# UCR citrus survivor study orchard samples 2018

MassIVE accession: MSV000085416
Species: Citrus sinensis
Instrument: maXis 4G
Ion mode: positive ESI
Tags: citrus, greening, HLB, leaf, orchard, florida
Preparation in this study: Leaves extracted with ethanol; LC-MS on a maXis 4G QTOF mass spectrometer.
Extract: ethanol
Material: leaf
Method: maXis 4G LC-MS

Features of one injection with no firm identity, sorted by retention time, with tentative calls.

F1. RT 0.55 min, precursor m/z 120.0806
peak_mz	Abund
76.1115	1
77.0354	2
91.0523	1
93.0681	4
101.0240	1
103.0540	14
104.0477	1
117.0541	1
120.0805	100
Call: The ion is C8H10N+. A better scan would help confirm this. Confidence 0.98.
Annotated peaks: 120.0805: C8H10N+ (precursor); 103.0540: C8H7+ (NH3 lost)

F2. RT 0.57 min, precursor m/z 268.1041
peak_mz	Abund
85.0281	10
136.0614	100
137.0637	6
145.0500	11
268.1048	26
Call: [M+H]+ of C10H13N5O4, probably Adenosine, Nc1ncnc2c1ncn2C1OC(CO)C(O)C1O. Confidence 0.79.
Candidates for C10H13N5O4 [M+H]+, with the chance of each: 79% Adenosine, Nc1ncnc2c1ncn2C1OC(CO)C(O)C1O; 21% other
Annotated peaks: 268.1048: C10H14N5O4+ (precursor); 136.0614: C5H6N5+ protonated adenine; 85.0281: C4H5O2+

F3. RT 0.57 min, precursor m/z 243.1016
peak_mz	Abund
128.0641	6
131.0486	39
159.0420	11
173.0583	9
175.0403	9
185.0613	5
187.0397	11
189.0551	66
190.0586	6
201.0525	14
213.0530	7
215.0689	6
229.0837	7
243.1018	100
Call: The ion is C15H15O3+. A better scan would help confirm this.

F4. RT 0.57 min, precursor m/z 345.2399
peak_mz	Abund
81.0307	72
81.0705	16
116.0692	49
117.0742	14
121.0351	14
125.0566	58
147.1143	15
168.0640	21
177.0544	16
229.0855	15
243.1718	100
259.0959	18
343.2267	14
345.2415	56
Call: Unknown.

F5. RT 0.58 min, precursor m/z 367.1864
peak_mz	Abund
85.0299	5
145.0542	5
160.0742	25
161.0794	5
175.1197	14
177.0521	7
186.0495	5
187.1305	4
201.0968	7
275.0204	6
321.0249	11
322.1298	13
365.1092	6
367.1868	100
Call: The ion is C18H27N2O6+. A better scan would help confirm this.

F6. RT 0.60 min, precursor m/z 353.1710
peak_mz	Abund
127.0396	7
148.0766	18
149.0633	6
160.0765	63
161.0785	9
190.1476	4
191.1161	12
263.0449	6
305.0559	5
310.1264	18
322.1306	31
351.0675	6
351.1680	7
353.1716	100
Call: Ion formula probably C17H25N2O6+. A better scan would help confirm this.

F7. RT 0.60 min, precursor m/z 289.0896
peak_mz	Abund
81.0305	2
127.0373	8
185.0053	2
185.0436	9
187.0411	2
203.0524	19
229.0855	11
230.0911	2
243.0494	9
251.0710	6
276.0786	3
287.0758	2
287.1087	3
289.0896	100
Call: Ion C10H18NaO8+, likely [M+Na]+ of C10H18O8; structure open.

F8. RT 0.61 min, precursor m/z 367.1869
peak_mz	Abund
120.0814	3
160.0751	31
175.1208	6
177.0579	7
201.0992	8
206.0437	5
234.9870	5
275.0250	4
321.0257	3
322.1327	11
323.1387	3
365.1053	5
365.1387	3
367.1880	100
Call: No annotation.

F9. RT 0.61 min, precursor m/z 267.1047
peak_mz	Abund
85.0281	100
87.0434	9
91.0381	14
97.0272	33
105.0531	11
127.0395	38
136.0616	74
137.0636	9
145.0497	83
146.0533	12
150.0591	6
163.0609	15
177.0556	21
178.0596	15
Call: By mass alone: 91.0381 C3H7O3+, 87.0434 C4H7O2+, 85.0281 C4H5O2+.

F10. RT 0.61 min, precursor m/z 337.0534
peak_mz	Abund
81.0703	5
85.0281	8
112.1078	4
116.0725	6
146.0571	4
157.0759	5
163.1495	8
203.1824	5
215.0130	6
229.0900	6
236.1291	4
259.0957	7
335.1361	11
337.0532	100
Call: Ion formula probably C13H14NaO9+. Another ion of the same compound would help confirm this.

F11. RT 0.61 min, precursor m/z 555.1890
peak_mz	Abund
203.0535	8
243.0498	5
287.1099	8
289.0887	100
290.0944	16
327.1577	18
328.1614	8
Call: Ion formula probably C20H36NaO16+. Confidence 0.78.
Annotated peaks: 289.0887: C10H18NaO8+; 287.1099: C11H20NaO7+; 243.0498: C10H11O7+; 203.0535: C8H11O6+

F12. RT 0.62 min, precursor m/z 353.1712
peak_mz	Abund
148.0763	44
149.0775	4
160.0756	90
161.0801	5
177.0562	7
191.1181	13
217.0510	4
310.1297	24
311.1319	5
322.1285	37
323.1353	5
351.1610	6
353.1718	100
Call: Mass differences fit CH5N to 322.1285, C6H10O5 to 191.1181.

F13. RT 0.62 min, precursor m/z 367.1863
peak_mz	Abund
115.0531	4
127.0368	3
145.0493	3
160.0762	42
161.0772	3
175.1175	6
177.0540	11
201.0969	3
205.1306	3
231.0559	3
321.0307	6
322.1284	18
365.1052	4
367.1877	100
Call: Mass differences fit C2H7N to 322.1284. By mass alone: 115.0531 C9H7+.

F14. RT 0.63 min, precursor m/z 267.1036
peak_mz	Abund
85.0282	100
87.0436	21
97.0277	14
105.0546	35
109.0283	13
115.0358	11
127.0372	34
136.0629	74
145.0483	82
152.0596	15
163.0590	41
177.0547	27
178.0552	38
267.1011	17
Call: By mass alone: 109.0283 C6H5O2+, 105.0546 C4H9O3+, 87.0436 C4H7O2+, 85.0282 C4H5O2+.

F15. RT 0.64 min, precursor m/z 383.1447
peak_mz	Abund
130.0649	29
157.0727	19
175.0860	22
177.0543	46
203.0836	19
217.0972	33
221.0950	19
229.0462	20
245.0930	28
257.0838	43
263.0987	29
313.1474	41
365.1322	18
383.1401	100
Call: Mass differences fit H2O to 365.1322. By mass alone: 130.0649 C9H8N+.

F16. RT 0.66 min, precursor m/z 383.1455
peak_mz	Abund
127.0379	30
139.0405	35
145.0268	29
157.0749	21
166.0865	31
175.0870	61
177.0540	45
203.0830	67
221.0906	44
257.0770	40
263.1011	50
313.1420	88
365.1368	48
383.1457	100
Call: Ion C17H23N2O8+, likely [M+H]+ of C17H22N2O8; structure open. Confidence 0.88.
Annotated peaks: 383.1457: C17H23N2O8+ (precursor); 263.1011: C13H15N2O4+; 257.0770: C10H13N2O6+; 221.0906: C11H13N2O3+; 177.0540: C10H9O3+; 175.0870: C10H11N2O+; 166.0865: C9H12NO2+; 157.0749: C10H9N2+; 127.0379: C6H7O3+

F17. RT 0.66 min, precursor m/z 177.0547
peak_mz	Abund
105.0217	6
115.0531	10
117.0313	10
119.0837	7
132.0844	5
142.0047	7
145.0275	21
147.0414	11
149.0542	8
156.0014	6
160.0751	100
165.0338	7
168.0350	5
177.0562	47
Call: Ion formula probably C10H9O3+. Much of the strong signal is not assigned to this ion.

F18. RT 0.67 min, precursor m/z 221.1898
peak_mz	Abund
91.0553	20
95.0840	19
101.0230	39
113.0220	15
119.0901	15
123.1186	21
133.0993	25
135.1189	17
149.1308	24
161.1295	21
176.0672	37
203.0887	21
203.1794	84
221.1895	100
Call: The ion is C15H25O+. Much of the strong signal is not assigned to this ion.

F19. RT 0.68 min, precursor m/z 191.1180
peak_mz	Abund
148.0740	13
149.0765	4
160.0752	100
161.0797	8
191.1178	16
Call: Ion C11H15N2O+, likely [M+H]+ of C11H14N2O; structure open. Likely class: Indoles and derivatives. A better scan would help confirm this. Confidence 0.88.
Candidates for C11H14N2O [M+H]+, with the chance of each: 22% N-Methylserotonin, CNCCc1c[nH]c2ccc(O)cc12; 21% Norpsilocin, CNCCc1c[nH]c2cccc(O)c12; 8% alline, CN1CCC2(O)c3ccccc3NC12; 49% other
Annotated peaks: 191.1178: C11H15N2O+ (precursor); 160.0752: C10H10NO+ (CH5N lost)

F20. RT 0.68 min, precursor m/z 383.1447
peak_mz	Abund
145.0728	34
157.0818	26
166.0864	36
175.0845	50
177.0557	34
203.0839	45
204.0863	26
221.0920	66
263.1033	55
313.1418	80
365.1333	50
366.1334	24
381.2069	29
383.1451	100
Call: The ion is C17H23N2O8+. A better scan would help confirm this.

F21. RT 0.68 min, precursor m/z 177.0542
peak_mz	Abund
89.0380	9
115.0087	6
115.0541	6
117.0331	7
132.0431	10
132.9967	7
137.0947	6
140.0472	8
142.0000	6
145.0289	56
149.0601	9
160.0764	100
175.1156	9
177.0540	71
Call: Ion formula probably C10H9O3+.

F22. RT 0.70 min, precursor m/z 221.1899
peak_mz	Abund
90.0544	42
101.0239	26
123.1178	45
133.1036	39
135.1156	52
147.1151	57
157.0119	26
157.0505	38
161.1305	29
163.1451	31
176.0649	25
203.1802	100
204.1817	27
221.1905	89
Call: The ion is C15H25O+. Much of the strong signal is not assigned to this ion.

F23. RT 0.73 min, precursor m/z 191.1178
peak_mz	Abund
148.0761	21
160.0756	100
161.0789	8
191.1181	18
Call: Ion C11H15N2O+, likely [M+H]+ of C11H14N2O; structure open. A better scan would help confirm this. Confidence 0.84.
Candidates for C11H14N2O [M+H]+, with the chance of each: 30% N-Methylserotonin, CNCCc1c[nH]c2ccc(O)cc12; 17% Norpsilocin, CNCCc1c[nH]c2cccc(O)c12; 53% other
Annotated peaks: 191.1181: C11H15N2O+ (precursor); 160.0756: C10H10NO+ (CH5N lost); 148.0761: C9H10NO+ (C2H5N lost)

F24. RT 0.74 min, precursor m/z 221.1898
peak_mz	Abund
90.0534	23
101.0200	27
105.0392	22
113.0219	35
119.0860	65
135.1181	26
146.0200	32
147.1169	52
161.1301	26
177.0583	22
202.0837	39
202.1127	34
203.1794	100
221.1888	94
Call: The ion is C15H25O+. Much of the strong signal is not assigned to this ion.

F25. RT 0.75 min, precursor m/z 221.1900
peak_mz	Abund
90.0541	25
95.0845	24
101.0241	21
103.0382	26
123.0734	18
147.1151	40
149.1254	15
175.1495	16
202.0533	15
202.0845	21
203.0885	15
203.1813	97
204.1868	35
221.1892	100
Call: The ion is C15H25O+. Much of the strong signal is not assigned to this ion.

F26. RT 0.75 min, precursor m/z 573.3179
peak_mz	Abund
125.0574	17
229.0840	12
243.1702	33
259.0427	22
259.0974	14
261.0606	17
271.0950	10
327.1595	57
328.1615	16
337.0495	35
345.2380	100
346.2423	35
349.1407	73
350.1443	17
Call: No annotation.

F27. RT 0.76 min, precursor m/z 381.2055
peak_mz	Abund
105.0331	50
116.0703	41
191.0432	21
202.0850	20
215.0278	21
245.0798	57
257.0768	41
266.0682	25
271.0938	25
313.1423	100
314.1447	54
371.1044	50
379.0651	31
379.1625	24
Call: Ion formula probably C24H29O4+. A better scan would help confirm this. Much of the strong signal is not assigned to this ion.

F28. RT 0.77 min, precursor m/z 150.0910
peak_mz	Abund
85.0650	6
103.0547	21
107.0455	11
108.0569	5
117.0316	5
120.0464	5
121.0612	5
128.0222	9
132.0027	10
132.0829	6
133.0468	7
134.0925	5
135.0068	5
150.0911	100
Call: Ion formula probably C9H12NO+.

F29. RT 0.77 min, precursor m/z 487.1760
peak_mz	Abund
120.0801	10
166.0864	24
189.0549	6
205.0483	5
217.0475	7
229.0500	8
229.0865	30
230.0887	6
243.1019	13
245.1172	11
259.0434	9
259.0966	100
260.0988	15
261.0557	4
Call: Ion formula probably C29H27O7+. This spectrum alone may not be enough to confirm it. Confidence 0.56.
Annotated peaks: 259.0966: C15H15O4+; 245.1172: C15H17O3+; 243.1019: C15H15O3+; 205.0483: C11H9O4+; 189.0549: C11H9O3+
